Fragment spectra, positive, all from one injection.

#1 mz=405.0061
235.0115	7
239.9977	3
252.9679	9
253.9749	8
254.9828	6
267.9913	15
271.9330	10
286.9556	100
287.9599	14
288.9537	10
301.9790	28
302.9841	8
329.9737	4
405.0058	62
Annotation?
Reads as inorganic or metal-containing ion. (p = 0.80). Retention 471 s.

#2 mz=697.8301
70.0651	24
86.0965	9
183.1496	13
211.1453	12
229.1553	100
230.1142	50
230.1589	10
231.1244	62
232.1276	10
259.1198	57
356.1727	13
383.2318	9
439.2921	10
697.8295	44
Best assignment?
Low-mass fragments fit 86.0965 C5H12N+, 70.0651 C4H8N+. Possible markers: 70.0651 (proline immonium). Retention 454 s.

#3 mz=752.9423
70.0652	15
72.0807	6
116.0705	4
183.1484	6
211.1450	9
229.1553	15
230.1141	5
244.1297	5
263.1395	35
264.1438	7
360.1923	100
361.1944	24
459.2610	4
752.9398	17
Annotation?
Low-mass fragments fit 72.0807 C4H10N+, 70.0652 C4H8N+. Retention 405 s.

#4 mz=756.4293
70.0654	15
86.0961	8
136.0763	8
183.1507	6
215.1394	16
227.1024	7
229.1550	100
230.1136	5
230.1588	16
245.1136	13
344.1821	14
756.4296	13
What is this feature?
Low-mass fragments fit 136.0763 C8H10NO+, 86.0961 C5H12N+, 70.0654 C4H8N+. Retention 438 s.

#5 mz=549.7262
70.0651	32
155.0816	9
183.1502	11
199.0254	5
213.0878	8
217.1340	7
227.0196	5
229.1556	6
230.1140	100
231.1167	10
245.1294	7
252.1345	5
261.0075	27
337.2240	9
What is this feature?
Low-mass fragments fit 155.0816 C7H11N2O2+, 70.0651 C4H8N+. Possible markers: 70.0651 (proline immonium). Retention 413 s.

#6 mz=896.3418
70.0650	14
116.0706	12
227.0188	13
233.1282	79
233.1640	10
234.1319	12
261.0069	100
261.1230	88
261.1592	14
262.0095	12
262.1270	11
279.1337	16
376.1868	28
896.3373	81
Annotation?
Low-mass fragments fit 116.0706 C5H10NO2+, 70.0650 C4H8N+. Retention 466 s.

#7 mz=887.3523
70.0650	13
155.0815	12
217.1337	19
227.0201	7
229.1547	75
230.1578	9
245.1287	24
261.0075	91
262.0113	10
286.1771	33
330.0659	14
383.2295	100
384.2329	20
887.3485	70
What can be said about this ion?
Low-mass fragments fit 155.0815 C7H11N2O2+, 70.0650 C4H8N+. Retention 447 s.

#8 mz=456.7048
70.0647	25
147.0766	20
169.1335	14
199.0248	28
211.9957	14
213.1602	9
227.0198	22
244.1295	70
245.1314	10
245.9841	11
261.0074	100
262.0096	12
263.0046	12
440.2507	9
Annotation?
Low-mass fragments fit 169.1335 C9H17N2O+, 147.0766 C5H11N2O3+, 70.0647 C4H8N+. Possible markers: 70.0647 (proline immonium). Retention 398 s.

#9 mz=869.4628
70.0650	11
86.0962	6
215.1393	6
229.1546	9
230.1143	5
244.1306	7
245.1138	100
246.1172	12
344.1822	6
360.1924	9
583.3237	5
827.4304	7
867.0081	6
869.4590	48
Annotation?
Low-mass fragments fit 86.0962 C5H12N+, 70.0650 C4H8N+. Retention 435 s.

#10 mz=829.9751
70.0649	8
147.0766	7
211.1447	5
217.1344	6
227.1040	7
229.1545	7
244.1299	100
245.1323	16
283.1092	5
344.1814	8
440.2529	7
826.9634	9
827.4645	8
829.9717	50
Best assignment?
Low-mass fragments fit 147.0766 C5H11N2O3+, 70.0649 C4H8N+. Retention 401 s.

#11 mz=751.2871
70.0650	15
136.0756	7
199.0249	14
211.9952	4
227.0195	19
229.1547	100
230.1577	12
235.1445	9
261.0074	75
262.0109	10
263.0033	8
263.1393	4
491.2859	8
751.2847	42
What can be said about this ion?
Low-mass fragments fit 136.0756 C8H10NO+, 70.0650 C4H8N+. Retention 440 s.

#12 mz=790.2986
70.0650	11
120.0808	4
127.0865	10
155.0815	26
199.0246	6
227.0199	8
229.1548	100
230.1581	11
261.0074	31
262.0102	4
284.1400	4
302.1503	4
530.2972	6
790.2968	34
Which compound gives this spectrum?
Low-mass fragments fit 155.0815 C7H11N2O2+, 127.0865 C6H11N2O+, 70.0650 C4H8N+. Retention 449 s.

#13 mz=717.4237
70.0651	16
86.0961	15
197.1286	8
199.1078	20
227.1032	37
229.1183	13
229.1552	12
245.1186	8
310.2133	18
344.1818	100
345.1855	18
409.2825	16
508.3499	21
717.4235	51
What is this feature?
Low-mass fragments fit 86.0961 C5H12N+, 70.0651 C4H8N+. Possible markers: 70.0651 (proline immonium). Retention 434 s.

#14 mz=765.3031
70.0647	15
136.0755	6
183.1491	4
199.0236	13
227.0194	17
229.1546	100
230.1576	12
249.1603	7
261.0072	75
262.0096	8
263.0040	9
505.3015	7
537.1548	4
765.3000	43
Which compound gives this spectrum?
Low-mass fragments fit 136.0755 C8H10NO+, 70.0647 C4H8N+. Retention 467 s.

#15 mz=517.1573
70.0651	18	C4H8N+
110.0711	14	C5H8N3+
116.0714	4
181.0861	65	C10H13O3+
182.0895	7
229.1550	22	C11H21N2O3+
230.1576	3
232.0968	8	C13H14NO3+
254.0417	8	C10H12N3OS2+
302.0295	12	C15H12NO2S2+
317.0526	100	C14H13N4OS2+
318.0552	17
319.0511	4
517.1570	89	C24H29N4O5S2+ precursor
Best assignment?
Ion formula probably C24H29N4O5S2+. A better scan would help confirm this. (p = 0.75). Retention 395 s.

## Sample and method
Sample origin: Burkholderia
Instrument: impact
Sample: extract: solid-phase extraction; medium: LB; time: 24 h; strain: Burkholderia cenocepacia J2315
Study: Burkholderia trimethoprim LB
Repository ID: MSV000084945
